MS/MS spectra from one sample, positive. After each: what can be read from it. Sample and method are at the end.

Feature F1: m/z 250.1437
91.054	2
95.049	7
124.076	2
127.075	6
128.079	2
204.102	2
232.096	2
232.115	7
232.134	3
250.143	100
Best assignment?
Fragments with one fitting formula: 127.075 C7H11O2+, 124.076 C7H10NO+, 95.049 C6H7O+, 91.054 C7H7+. Eluted at 0.7 min.

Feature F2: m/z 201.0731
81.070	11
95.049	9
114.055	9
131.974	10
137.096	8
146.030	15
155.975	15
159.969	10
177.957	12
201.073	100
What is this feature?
Not annotated. Eluted at 0.8 min.

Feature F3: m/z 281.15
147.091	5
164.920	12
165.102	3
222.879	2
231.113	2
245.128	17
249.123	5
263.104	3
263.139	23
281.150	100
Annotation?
Fragments with one fitting formula: 165.102 C9H13N2O+, 147.091 C9H11N2+. Eluted at 0.7 min.

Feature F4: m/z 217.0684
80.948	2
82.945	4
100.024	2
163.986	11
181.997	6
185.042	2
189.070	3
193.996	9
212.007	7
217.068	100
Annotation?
Likely inorganic or metal-containing ion. This scan alone may not settle the call. Estimated probability 0.78. Eluted at 0.7 min.

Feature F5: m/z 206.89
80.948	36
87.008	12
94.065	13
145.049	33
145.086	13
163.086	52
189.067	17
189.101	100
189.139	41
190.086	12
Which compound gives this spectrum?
Unassigned. Eluted at 0.6 min.

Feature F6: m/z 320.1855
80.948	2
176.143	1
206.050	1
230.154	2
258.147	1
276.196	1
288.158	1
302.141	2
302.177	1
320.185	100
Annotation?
Unknown. Eluted at 0.7 min.

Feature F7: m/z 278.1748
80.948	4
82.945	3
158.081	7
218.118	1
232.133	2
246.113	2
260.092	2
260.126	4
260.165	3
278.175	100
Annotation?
Fragments with one fitting formula: 158.081 C7H12NO3+. Eluted at 0.7 min.

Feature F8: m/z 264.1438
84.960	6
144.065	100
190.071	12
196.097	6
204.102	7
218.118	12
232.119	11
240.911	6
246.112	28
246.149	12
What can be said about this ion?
Likely inorganic or metal-containing ion. This scan alone may not settle the call. Estimated probability 0.78. Eluted at 0.8 min.

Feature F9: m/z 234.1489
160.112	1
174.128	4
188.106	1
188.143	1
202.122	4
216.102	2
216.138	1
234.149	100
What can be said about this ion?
Fragments with one fitting formula: 174.128 C12H16N+, 160.112 C11H14N+. Eluted at 0.7 min.

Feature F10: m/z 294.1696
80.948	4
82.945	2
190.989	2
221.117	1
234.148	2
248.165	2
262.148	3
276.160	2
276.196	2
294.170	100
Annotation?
No annotation. Eluted at 0.7 min.

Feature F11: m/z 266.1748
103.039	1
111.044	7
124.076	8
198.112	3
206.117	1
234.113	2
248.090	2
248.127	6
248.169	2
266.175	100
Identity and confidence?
Fragments with one fitting formula: 124.076 C7H10NO+, 111.044 C6H7O2+, 103.039 C4H7O3+. Eluted at 0.7 min.

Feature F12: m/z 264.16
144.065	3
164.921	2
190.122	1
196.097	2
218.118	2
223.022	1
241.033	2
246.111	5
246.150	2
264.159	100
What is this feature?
Fragments with one fitting formula: 144.065 C6H10NO3+. Eluted at 0.7 min.

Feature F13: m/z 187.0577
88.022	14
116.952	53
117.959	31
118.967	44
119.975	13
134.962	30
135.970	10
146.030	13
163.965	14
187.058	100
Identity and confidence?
No confident match or formula. Eluted at 0.8 min.

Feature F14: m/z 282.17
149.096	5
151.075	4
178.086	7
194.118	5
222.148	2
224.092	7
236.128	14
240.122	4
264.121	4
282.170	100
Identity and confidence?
Fragments with one fitting formula: 149.096 C10H13O+. Eluted at 0.7 min.

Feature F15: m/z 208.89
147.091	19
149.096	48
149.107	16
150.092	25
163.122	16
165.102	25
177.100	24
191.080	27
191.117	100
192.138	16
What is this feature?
Likely inorganic or metal-containing ion. This scan alone may not settle the call. Estimated probability 0.71. Eluted at 0.6 min.
